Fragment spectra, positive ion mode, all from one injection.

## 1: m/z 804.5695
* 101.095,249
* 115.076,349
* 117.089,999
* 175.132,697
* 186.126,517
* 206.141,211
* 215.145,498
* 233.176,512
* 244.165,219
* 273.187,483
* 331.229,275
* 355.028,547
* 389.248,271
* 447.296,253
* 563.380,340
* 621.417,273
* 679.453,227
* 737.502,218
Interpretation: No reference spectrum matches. Formula: undetermined. Low-mass fragments fit 115.076 C6H11O2+. RT = 524 s

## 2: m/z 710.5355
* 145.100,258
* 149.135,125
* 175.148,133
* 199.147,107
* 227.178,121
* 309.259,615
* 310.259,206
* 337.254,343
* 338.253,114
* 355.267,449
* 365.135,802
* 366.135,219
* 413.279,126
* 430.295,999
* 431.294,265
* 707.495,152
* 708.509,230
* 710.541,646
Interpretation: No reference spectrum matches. Formula: undetermined. Low-mass fragments fit 145.100 C11H13+. RT = 532 s

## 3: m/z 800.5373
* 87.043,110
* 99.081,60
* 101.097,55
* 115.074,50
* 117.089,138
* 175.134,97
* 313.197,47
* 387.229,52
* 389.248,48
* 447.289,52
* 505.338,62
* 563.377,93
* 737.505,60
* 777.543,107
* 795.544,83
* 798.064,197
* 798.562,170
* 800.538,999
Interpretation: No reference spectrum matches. Formula: undetermined. Low-mass fragments fit 101.097 C6H13O+, 99.081 C6H11O+, 87.043 C4H7O2+. RT = 532 s

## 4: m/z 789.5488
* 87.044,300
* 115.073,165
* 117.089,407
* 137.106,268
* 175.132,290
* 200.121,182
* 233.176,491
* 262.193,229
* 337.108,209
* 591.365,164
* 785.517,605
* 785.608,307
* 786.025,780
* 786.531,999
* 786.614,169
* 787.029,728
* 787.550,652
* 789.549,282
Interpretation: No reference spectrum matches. Formula: undetermined. Low-mass fragments fit 87.044 C4H7O2+. RT = 531 s

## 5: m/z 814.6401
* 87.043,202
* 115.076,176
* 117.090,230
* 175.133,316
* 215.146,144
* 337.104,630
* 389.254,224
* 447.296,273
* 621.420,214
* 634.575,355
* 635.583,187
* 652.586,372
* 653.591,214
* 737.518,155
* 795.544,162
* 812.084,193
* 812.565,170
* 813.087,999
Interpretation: Best ion formula, uncertain: C46H88NO10+. RT = 531 s

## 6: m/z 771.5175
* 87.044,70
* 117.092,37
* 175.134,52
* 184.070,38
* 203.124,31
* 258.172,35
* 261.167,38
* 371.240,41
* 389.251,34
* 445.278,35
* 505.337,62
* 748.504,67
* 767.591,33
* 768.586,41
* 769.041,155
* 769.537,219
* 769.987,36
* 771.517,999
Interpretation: Best ion formula, uncertain: C42H76O10P+. The call may need more than this one scan. RT = 522 s

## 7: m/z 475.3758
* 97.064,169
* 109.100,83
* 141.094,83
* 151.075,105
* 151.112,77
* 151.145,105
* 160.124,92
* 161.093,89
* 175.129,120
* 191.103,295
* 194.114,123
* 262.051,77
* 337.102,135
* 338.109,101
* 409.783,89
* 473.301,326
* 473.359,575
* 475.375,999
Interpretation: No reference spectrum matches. Formula: undetermined. Low-mass fragments fit 151.112 C10H15O+. RT = 530 s

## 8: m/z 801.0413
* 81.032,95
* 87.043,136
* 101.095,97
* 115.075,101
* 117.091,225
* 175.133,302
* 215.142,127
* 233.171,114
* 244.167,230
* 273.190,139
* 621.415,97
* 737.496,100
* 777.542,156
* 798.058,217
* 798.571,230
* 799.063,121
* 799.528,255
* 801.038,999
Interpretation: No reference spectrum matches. Formula: undetermined. Low-mass fragments fit 87.043 C4H7O2+. RT = 531 s

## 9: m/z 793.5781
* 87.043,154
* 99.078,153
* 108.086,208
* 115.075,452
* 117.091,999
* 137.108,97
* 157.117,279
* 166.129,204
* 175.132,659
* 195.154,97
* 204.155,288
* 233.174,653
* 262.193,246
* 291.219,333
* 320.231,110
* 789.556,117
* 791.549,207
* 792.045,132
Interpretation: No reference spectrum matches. Formula: undetermined. Low-mass fragments fit 137.108 C8H13N2+, 115.075 C6H11O2+, 87.043 C4H7O2+. RT = 526 s

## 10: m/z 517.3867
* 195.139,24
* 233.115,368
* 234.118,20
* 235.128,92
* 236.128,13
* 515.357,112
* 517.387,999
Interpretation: Best ion formula, uncertain: C30H54NaO5+. This ion alone may not settle the call. Estimated probability 0.56. RT = 527 s.
Fragment ions: 195.139: C12H19O2+ | 233.115: C12H18NaO3+ | 517.387: precursor

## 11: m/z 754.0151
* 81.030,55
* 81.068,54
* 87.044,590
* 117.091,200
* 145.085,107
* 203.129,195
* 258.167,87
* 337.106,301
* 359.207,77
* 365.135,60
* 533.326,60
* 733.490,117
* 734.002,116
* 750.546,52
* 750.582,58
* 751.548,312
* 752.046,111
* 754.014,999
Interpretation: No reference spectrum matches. Formula: undetermined. Low-mass fragments fit 117.091 C6H13O2+, 87.044 C4H7O2+. RT = 525 s

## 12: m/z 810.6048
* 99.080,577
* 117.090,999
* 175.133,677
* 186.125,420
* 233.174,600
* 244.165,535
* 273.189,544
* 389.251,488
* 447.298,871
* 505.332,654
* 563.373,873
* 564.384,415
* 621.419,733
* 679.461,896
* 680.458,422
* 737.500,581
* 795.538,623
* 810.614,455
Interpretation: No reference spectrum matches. Formula: undetermined. RT = 528 s

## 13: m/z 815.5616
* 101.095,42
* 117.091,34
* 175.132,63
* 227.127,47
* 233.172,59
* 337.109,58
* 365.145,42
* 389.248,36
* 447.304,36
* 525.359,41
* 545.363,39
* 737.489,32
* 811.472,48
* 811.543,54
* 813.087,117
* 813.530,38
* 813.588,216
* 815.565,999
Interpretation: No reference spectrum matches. Formula: undetermined. Low-mass fragments fit 117.091 C6H13O2+. RT = 522 s

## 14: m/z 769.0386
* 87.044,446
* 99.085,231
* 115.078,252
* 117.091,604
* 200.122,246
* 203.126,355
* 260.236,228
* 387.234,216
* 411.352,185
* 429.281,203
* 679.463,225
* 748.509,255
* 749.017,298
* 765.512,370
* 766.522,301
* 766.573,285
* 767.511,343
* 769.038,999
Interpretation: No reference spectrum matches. Formula: undetermined. Low-mass fragments fit 117.091 C6H13O2+, 87.044 C4H7O2+. RT = 522 s

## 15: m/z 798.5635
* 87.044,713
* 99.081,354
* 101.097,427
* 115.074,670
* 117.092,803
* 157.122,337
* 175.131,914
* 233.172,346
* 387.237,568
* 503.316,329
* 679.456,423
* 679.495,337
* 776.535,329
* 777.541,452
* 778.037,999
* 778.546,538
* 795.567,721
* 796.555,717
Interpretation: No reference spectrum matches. Formula: undetermined. Low-mass fragments fit 117.092 C6H13O2+, 99.081 C6H11O+, 87.044 C4H7O2+. RT = 532 s

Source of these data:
Sample origin: Homo sapiens
Acquired on: maXis
Material: feces
Study: Danone fermentation study
Tags: fecal, fermentation, fermented foods
